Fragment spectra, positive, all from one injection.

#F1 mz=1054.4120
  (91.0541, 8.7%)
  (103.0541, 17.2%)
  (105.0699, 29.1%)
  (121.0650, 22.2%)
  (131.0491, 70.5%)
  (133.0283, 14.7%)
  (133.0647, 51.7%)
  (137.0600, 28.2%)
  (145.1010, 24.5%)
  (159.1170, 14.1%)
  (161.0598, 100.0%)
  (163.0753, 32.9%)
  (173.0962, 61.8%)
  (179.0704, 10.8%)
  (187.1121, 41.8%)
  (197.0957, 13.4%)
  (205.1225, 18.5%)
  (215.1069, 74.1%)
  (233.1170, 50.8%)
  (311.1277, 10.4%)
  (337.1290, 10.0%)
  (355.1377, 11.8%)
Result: Fragments with one fitting formula: 145.1010 C11H13+, 121.0650 C8H9O+, 105.0699 C8H9+. No formula scored well. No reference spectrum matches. Retention 184 s.

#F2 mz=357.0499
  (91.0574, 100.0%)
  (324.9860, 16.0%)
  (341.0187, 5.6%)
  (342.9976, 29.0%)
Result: Tentative formulas, best first: C15H18ClN2O2S2+ 0.20. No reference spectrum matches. Retention 224 s.

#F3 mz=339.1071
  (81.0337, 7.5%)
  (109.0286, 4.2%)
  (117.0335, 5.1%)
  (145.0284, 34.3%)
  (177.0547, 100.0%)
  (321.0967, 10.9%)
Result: Losses from the precursor: H2O to 321.0967, C6H10O5 to 177.0547. Main product ions: 321.0967 C16H17O7+, 177.0547 C10H9O3+, 145.0284 C9H5O2+, 81.0337 C5H5O+. Tentatively HY-N2723, COc1cc(C=CC(=O)OCC2OC(O)C(O)C(O)C2O)ccc1O or a related isomer (C16H20O9, [M+H-H2O]+). Likely class: Cinnamic acids and derivatives. (p = 0.51). Retention 154 s.
Structure candidates for C16H20O9 [M+H-H2O]+, most likely first: HY-N2723, COc1cc(C=CC(=O)OCC2OC(O)C(O)C(O)C2O)ccc1O 19% | Feruloyl Hexoside, COc1cc(C=CC(=O)OC2OC(CO)C(O)C(O)C2O)ccc1O 14% | something else 67%

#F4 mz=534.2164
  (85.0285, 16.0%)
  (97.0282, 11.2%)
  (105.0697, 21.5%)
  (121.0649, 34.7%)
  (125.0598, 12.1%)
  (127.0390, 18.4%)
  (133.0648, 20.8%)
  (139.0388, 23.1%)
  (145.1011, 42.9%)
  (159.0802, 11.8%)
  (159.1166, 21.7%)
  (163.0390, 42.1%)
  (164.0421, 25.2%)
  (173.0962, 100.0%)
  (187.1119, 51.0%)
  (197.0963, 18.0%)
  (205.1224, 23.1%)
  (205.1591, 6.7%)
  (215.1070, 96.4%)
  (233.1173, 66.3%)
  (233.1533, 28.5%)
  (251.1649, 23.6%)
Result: C23H36NO13+; most likely C23H32O13 as [M+NH4]+. No structure assigned. This scan alone may not settle the call. (p = 0.89). Retention 179 s.

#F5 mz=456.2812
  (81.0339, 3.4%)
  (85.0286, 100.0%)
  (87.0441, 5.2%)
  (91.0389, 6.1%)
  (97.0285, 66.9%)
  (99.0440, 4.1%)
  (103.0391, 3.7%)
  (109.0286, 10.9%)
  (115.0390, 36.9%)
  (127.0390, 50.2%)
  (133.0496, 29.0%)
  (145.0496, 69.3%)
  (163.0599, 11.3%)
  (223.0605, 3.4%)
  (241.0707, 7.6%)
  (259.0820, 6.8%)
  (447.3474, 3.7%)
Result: Peaks explained: 145.0496 C6H9O4+, 97.0285 C5H5O2+, 85.0286 C4H5O2+. Tentatively CCCCCCCCOC1OC(COC2OC(C)C(O)C(O)C2O)C(O)C(O)C1O or a related isomer (C20H38O10, [M+NH4]+). Likely class: Fatty Acyls. (p = 0.52). Retention 201 s.

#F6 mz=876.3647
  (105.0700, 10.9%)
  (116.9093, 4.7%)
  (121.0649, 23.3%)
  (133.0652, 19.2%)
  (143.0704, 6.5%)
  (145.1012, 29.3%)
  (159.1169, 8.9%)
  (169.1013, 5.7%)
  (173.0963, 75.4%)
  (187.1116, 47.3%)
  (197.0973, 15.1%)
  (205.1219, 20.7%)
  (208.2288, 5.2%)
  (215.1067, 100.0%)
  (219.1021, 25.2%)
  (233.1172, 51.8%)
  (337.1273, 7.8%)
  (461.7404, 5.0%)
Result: Fragments with one fitting formula: 145.1012 C11H13+, 121.0649 C8H9O+, 105.0700 C8H9+. No formula scored well. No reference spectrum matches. Retention 215 s.

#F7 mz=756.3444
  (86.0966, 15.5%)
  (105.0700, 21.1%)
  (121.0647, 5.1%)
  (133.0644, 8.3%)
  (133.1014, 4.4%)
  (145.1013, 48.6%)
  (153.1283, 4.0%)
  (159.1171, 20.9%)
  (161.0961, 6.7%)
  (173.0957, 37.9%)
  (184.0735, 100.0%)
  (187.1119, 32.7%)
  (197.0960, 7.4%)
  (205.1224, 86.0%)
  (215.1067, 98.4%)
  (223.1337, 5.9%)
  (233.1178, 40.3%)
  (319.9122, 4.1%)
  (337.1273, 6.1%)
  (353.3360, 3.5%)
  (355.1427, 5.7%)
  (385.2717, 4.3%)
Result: Tentative formulas, best first: C36H54NO16+ 0.69. If C36H54NO16+: peaks explained: 215.1067 C14H15O2+, 205.1224 C13H17O2+. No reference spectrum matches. Retention 211 s.

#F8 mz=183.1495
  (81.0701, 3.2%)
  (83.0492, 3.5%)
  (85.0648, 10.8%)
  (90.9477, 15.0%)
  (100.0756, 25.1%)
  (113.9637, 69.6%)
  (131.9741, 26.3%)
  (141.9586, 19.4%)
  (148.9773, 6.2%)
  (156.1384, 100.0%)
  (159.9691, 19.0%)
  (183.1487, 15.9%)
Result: Losses from the precursor: HCN to 156.1384. Ion formula C10H19N2O+; adduct and structure open. This scan alone may not settle the call. Retention 189 s.

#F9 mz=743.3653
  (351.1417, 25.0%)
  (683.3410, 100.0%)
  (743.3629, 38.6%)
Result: Losses from the precursor: C2H4O2 to 683.3410. Tentatively Cucurbitacin B 2-O-beta-D-glucoside, CC(=O)OC(C)(C)C=CC(=O)C(C)(O)C1C(O)CC2(C)C3CC=C4C(CC(OC5OC(CO)C(O)C(O)C5O)C(=O)C4(C)C)C3(C)C(=O)CC12C or a related isomer (C38H56O13, [M+Na]+). Likely class: Steroids and steroid derivatives. (p = 0.58). Retention 221 s.
Structure candidates for C38H56O13 [M+Na]+, most likely first: Cucurbitacin B 2-O-beta-D-glucoside, CC(=O)OC(C)(C)C=CC(=O)C(C)(O)C1C(O)CC2(C)C3CC=C4C(CC(OC5OC(CO)C(O)C(O)C5O)C(=O)C4(C)C)C3(C)C(=O)CC12C 58% | something else 42%

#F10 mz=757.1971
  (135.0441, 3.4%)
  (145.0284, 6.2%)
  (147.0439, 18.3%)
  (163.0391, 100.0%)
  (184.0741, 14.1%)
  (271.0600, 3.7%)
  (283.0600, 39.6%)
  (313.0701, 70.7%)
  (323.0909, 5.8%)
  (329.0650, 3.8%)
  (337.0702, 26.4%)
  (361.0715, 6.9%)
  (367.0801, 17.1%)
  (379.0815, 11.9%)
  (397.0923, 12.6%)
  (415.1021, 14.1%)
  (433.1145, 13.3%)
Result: Assigned ions: 337.0702 C19H13O6+, 313.0701 C17H13O6+, 283.0600 C16H11O5+, 163.0391 C9H7O3+. Tentatively O=C(C=Cc1ccc(O)c(O)c1)OCC1OC(OC2C(c3c(O)cc4oc(-c5ccc(O)cc5)cc(=O)c4c3O)OC(CO)C(O)C2O)C(O)C(O)C1O or a related isomer (C36H36O18, [M+H]+). Likely class: Flavonoids. (p = 0.52). Retention 159 s.
Structure candidates for C36H36O18 [M+H]+, most likely first: O=C(C=Cc1ccc(O)c(O)c1)OCC1OC(OC2C(c3c(O)cc4oc(-c5ccc(O)cc5)cc(=O)c4c3O)OC(CO)C(O)C2O)C(O)C(O)C1O 23% | Isovitexin 7-O-(6'''-caffeoyl)-glucopyranoside, O=C(C=Cc1ccc(O)c(O)c1)OCC1OC(Oc2cc3oc(-c4ccc(O)cc4)cc(=O)c3c(O)c2C2OC(CO)C(O)C(O)C2O)C(O)C(O)C1O 8% | something else 69%

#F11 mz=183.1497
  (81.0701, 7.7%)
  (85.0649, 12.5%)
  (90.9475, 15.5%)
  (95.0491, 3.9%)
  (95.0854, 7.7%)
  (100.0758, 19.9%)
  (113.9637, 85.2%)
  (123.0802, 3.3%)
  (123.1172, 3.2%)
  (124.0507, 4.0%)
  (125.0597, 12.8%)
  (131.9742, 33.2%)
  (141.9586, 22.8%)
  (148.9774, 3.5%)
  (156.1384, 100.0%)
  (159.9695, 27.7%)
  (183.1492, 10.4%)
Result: Losses from the precursor: HCN to 156.1384. Ion formula C10H19N2O+; adduct and structure open. This scan alone may not settle the call. Some main peaks are unassigned, so the spectrum may be mixed. Retention 195 s.

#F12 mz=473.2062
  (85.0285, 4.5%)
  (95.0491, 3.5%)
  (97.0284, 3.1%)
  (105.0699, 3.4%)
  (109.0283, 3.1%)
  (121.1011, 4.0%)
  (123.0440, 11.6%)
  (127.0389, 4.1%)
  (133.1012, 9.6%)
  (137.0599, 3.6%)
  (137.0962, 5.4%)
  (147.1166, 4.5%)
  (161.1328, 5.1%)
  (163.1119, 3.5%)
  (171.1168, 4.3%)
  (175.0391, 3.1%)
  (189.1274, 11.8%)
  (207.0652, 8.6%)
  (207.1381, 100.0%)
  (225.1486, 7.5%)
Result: Fragments with one fitting formula: 137.0962 C9H13O+, 133.1012 C10H13+, 123.0440 C7H7O2+. No formula scored well. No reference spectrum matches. Retention 154 s.

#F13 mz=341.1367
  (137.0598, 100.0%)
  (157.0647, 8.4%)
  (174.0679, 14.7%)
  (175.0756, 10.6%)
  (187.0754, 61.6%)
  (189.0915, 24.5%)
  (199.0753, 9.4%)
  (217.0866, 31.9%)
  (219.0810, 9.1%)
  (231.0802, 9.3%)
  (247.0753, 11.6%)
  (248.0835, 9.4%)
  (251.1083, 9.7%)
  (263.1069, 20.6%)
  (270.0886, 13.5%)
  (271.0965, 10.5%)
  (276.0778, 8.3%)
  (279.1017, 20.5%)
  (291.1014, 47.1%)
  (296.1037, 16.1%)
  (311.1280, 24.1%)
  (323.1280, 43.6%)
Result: Fragment formulas: 323.1280 C20H19O4+, 291.1014 C19H15O3+, 187.0754 C12H11O2+, 137.0598 C8H9O2+. Likely pinoresinol, COc1cc(C2OCC3C(c4ccc(O)c(OC)c4)OCC23)ccc1O (C20H22O6, [M+H-H2O]+). (p = 0.72). Retention 170 s.
Structure candidates for C20H22O6 [M+H-H2O]+, most likely first: pinoresinol, COc1cc(C2OCC3C(c4ccc(O)c(OC)c4)OCC23)ccc1O 72% | COc1cc(C2c3cc(O)c(OC)cc3CC3C(O)OCC23)ccc1O 8% | COc1cc(C2c3cc(O)c(OC)cc3C(O)C3COCC23)ccc1O 7% | something else 13%

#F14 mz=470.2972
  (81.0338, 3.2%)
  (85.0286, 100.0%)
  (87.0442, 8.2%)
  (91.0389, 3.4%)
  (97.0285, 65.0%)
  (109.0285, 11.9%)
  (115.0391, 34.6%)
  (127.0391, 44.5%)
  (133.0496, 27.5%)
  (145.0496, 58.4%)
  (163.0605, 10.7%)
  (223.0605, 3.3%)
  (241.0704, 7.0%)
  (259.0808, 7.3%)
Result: Main product ions: 145.0496 C6H9O4+, 133.0496 C5H9O4+, 127.0391 C6H7O3+, 115.0391 C5H7O3+, 97.0285 C5H5O2+, 85.0286 C4H5O2+. C21H44NO10+; most likely C21H40O10 as [M+NH4]+. No structure assigned. Likely class: Fatty Acyls. (p = 0.86). Retention 220 s.

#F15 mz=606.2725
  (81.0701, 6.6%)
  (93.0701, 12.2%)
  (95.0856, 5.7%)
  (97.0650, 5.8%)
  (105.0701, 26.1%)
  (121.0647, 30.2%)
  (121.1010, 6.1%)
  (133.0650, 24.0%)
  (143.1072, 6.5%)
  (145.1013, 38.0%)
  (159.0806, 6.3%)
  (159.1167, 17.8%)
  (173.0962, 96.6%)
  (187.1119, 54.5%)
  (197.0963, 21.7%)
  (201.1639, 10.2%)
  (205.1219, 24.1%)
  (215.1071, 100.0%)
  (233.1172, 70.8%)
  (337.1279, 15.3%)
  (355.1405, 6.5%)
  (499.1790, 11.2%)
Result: Fragments with one fitting formula: 145.1013 C11H13+, 121.0647 C8H9O+, 105.0701 C8H9+. Tentative formulas, best first: C34H40NO9+ 0.12. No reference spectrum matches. Retention 199 s.

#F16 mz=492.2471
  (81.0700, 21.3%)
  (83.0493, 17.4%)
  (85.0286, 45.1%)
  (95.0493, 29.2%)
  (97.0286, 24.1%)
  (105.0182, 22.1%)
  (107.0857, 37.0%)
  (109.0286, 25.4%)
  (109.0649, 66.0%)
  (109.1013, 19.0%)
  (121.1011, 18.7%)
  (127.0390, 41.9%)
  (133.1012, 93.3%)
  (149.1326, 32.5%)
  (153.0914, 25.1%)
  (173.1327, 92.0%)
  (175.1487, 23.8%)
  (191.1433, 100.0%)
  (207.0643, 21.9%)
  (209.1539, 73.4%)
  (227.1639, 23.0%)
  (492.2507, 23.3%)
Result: C22H38NO11+; most likely C22H34O11 as [M+NH4]+. No structure assigned. This scan alone may not settle the call. (p = 0.77). Retention 148 s.

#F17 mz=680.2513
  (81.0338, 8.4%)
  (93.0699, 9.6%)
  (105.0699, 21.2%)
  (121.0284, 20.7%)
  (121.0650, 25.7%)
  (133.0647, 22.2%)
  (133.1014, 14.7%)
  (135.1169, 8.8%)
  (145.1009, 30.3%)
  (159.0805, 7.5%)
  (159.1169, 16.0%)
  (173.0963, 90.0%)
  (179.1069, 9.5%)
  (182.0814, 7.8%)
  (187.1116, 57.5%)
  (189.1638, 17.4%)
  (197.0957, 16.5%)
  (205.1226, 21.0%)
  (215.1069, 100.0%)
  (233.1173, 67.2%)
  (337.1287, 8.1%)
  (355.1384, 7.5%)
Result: Fragments with one fitting formula: 145.1009 C11H13+, 121.0650 C8H9O+, 105.0699 C8H9+. Tentative formulas, best first: C27H42N3O17+ 0.23; C39H38NO10+ 0.12. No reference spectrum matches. Retention 197 s.

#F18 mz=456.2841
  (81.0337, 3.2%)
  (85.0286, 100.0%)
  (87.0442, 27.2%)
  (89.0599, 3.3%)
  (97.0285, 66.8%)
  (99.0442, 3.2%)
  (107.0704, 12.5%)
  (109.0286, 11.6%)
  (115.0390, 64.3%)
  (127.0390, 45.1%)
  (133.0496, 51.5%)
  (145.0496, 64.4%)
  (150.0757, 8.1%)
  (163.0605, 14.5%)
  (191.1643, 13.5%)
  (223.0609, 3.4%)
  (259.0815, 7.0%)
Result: Fragments with one fitting formula: 115.0390 C5H7O3+, 97.0285 C5H5O2+, 85.0286 C4H5O2+. No formula scored well. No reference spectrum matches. Retention 204 s.

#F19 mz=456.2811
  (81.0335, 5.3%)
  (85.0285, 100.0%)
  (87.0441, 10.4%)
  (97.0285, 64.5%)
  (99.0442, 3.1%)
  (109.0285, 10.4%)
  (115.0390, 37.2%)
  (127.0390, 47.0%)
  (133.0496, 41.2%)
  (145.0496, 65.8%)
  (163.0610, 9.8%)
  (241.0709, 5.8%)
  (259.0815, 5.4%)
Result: Fragments: 145.0496 C6H9O4+, 127.0390 C6H7O3+, 97.0285 C5H5O2+, 85.0285 C4H5O2+. Tentatively CCCCCCCCOC1OC(COC2OC(C)C(O)C(O)C2O)C(O)C(O)C1O or a related isomer (C20H38O10, [M+NH4]+). Likely class: Fatty Acyls. (p = 0.52). Retention 205 s.

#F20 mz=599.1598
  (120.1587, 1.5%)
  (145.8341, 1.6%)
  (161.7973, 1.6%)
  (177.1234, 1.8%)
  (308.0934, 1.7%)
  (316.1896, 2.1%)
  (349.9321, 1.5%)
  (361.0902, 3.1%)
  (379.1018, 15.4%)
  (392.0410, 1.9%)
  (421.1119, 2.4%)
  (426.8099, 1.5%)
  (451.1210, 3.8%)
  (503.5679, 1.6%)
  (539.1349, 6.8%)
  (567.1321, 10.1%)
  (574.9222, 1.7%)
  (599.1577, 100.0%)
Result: Losses from the precursor: CH4O to 567.1321. Peaks explained: 567.1321 C23H28NaO15+, 539.1349 C22H28NaO14+, 451.1210 C19H24NaO11+. C24H32NaO16+; most likely C24H32O16 as [M+Na]+. No structure assigned. (p = 0.85). Retention 149 s.

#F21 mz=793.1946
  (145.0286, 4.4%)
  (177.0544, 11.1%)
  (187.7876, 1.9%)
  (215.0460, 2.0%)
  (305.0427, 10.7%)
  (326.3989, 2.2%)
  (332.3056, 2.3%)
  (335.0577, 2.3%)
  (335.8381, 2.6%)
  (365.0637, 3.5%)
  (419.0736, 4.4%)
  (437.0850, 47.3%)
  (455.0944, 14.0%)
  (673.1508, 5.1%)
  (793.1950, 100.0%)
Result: Tentatively 6'''-Feruloylsaponarin, COc1cc(C=CC(=O)OCC2OC(Oc3cc4oc(-c5ccc(O)cc5)cc(=O)c4c(O)c3C3OC(CO)C(O)C(O)C3O)C(O)C(O)C2O)ccc1O or a related isomer (C37H38O18, [M+Na]+). Likely class: Flavonoids. (p = 0.53). Retention 160 s.
Structure candidates for C37H38O18 [M+Na]+, most likely first: 2''-O-(6-feruloylglucosyl)isovitexin, COc1cc(C=CC(=O)OCC2OC(OC3C(c4c(O)cc5oc(-c6ccc(O)cc6)cc(=O)c5c4O)OC(CO)C(O)C3O)C(O)C(O)C2O)ccc1O 27% | 6'''-Feruloylsaponarin, COc1cc(C=CC(=O)OCC2OC(Oc3cc4oc(-c5ccc(O)cc5)cc(=O)c4c(O)c3C3OC(CO)C(O)C(O)C3O)C(O)C(O)C2O)ccc1O 12% | something else 61%

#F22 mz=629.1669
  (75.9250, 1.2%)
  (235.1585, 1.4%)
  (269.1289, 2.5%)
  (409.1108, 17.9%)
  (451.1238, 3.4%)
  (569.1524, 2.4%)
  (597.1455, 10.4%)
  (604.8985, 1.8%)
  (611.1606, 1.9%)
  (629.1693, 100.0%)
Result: Fragments: 597.1455 C24H30NaO16+, 409.1108 C17H22NaO10+. C25H34NaO17+; most likely C25H34O17 as [M+Na]+. No structure assigned. (p = 0.71). Retention 152 s.

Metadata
Sample origin: Cucumis melo
MS platform: Q Exactive
Material: leaf 1
Treatment: uninoculated control
Title: bacterized plants
